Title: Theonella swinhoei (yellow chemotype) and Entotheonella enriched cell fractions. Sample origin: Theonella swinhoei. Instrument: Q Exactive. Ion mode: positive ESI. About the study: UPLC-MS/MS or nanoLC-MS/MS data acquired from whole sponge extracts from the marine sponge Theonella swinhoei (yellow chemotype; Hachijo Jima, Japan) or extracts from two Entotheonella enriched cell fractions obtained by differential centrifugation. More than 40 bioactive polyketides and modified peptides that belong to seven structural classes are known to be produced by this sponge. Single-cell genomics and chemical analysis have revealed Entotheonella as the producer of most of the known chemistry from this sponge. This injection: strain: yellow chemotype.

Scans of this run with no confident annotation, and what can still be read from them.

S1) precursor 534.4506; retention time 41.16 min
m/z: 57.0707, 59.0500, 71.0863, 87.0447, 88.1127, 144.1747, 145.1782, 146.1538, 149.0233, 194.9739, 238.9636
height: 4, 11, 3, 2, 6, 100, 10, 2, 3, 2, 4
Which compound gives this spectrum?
Ion formula probably C33H60NO4+. Estimated probability 0.53.
Peak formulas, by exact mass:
  144.1747: C9H22N+
  88.1127: C5H14N+
  59.0500: C3H7O+

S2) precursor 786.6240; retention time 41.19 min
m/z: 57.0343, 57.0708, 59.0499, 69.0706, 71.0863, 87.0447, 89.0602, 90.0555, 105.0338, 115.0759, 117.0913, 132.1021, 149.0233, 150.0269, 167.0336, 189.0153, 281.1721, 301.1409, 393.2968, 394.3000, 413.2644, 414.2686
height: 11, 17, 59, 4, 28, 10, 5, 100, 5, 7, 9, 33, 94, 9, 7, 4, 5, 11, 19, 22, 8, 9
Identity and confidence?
Small ions: 90.0555 C3H8NO2+, 89.0602 C4H9O2+, 87.0447 C4H7O2+, 71.0863 C5H11+, 59.0499 C3H7O+, 57.0708 C4H9+, 57.0343 C3H5O+. Formula: undetermined. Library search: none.

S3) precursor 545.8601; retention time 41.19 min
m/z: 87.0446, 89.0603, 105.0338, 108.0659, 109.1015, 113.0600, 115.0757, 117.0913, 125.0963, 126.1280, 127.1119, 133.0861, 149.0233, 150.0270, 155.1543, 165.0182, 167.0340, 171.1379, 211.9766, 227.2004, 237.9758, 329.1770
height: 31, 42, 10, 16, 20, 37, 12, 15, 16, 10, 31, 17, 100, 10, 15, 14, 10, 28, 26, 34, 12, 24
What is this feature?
Small ions: 155.1543 C9H19N2+, 126.1280 C8H16N+, 108.0659 C3H10NO3+, 89.0603 C4H9O2+, 87.0446 C4H7O2+. Commonly read as 89.0603 (polyethylene glycol unit), though other structures fit. Formula: undetermined. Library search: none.

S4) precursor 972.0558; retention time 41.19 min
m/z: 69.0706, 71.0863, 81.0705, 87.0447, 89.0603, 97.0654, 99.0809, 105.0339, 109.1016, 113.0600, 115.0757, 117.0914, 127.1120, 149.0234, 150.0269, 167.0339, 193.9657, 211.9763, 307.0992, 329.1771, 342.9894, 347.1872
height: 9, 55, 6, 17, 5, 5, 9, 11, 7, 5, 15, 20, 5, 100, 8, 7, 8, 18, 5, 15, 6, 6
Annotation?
Small ions: 89.0603 C4H9O2+, 87.0447 C4H7O2+, 81.0705 C6H9+, 71.0863 C5H11+, 69.0706 C5H9+. Formula: undetermined. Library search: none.

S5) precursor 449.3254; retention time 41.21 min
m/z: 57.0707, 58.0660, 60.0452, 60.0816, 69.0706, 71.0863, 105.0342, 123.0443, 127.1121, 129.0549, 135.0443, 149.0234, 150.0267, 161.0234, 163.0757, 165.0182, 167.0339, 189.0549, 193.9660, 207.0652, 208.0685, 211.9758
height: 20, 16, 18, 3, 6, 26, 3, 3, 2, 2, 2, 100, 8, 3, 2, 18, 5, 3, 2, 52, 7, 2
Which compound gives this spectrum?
Likely formula C27H44O5 ([M+H]+, ion C27H45O5+). Estimated probability 0.86.
Peak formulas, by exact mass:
  207.0652: C11H11O4+
  167.0339: C8H7O4+
  165.0182: C8H5O4+
  71.0863: C5H11+
  69.0706: C5H9+
  57.0707: C4H9+

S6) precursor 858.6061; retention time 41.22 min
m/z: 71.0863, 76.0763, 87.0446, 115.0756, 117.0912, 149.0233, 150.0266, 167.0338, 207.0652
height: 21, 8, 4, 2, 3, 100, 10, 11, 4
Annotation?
Small ions: 76.0763 C3H10NO+, 71.0863 C5H11+. Formula: undetermined. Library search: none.

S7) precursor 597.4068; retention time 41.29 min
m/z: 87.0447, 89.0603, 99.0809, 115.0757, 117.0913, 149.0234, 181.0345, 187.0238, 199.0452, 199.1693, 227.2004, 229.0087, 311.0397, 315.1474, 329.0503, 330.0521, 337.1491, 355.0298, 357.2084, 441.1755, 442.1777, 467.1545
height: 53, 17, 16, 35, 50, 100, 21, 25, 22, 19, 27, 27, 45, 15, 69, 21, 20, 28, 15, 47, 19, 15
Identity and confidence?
Small ions: 89.0603 C4H9O2+, 87.0447 C4H7O2+. Commonly read as 89.0603 (polyethylene glycol unit), though other structures fit. Formula: undetermined. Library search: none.

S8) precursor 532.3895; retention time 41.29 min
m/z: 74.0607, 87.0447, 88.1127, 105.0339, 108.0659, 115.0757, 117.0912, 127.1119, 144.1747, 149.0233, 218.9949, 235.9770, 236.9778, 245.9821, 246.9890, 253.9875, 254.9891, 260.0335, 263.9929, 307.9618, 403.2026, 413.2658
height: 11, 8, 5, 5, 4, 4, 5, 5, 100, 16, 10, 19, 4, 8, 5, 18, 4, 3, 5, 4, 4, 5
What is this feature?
Small ions: 144.1747 C9H22N+, 88.1127 C5H14N+, 87.0447 C4H7O2+, 74.0607 C3H8NO+. Formula: undetermined. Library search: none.
